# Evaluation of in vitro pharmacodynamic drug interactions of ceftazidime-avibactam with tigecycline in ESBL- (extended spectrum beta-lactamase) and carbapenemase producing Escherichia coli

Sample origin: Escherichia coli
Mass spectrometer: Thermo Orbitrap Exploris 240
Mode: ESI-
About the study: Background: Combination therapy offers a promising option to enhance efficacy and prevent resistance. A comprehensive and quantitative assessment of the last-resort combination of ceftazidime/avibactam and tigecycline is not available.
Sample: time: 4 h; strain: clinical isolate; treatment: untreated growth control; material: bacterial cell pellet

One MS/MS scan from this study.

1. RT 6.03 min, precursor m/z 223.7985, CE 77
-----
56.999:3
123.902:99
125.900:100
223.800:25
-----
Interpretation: Likely inorganic or metal-containing ion. This scan alone may not settle the call.
